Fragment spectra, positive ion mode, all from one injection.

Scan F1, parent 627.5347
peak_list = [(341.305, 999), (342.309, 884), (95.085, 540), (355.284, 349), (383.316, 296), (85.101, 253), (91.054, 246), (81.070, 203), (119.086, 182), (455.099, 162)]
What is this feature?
Best ion formula, uncertain: C41H71O4+. Likely class: Glycerolipids. Confidence 0.64. Observed at 774 s.
Peaks: 355.284 C21H39O4+; 341.305 C21H41O3+; 119.086 C9H11+; 95.085 C7H11+; 91.054 C7H7+; 85.101 C6H13+; 81.070 C6H9+

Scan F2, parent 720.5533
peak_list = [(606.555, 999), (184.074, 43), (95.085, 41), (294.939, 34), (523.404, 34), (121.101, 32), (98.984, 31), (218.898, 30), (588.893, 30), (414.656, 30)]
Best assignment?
The ion is C39H79NO8P+. A better scan would help confirm this. Observed at 775 s.

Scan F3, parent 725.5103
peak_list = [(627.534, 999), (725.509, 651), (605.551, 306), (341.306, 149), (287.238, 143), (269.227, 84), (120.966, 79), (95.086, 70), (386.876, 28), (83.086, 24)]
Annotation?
Best ion formula, uncertain: C39H75NaO8P+. Observed at 779 s.

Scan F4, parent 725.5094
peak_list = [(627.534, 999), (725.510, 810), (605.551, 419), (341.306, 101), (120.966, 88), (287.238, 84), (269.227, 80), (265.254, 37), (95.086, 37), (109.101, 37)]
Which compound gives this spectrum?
Best ion formula, uncertain: C39H75NaO8P+. Observed at 776 s.

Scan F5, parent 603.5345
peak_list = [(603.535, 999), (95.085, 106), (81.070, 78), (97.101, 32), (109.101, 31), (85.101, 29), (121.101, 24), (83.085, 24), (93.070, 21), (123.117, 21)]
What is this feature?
Ion C39H71O4+, likely [M+H-H2O]+ of C39H72O5; structure open. Likely class: Glycerolipids. Confidence 0.84. Observed at 771 s.
Peaks: 603.535 C39H71O4+ precursor; 123.117 C9H15+; 121.101 C9H13+; 109.101 C8H13+; 97.101 C7H13+; 95.085 C7H11+; 93.070 C7H9+; 85.101 C6H13+; 83.085 C6H11+; 81.070 C6H9+

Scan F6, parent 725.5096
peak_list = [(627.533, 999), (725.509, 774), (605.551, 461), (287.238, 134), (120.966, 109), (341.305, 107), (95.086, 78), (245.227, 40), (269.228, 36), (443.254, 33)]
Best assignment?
Ion C39H75NaO8P+, likely [M+Na]+ of C39H75O8P; structure open. Likely class: Glycerophospholipids. Confidence 0.76. Observed at 772 s.
Peaks: 725.509 C39H75NaO8P+ precursor; 627.533 C39H72NaO4+ (H3PO4 lost); 341.305 C21H41O3+; 95.086 C7H11+

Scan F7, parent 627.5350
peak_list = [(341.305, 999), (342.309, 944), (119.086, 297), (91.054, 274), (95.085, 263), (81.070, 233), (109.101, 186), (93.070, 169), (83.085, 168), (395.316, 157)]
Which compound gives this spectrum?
Best ion formula, uncertain: C41H71O4+. Confidence 0.81. Observed at 780 s.
Peaks: 341.305 C21H41O3+; 119.086 C9H11+; 109.101 C8H13+; 95.085 C7H11+; 93.070 C7H9+; 91.054 C7H7+; 83.085 C6H11+; 81.070 C6H9+

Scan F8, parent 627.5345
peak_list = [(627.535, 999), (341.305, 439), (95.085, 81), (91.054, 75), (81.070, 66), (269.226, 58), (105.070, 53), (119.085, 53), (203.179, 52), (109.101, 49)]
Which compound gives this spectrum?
Best ion formula, uncertain: C41H71O4+. Likely class: Glycerolipids. Confidence 0.79. Observed at 772 s.
Peaks: 627.535 C41H71O4+ precursor; 341.305 C21H41O3+; 269.226 C20H29+; 203.179 C15H23+; 119.085 C9H11+; 109.101 C8H13+; 105.070 C8H9+; 95.085 C7H11+; 91.054 C7H7+; 81.070 C6H9+

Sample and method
Acquired on: Orbitrap Fusion Lumos
Sample: run type: blank; method: C18 reverse phase, positive ESI, Orbitrap Fusion Lumos
Dataset: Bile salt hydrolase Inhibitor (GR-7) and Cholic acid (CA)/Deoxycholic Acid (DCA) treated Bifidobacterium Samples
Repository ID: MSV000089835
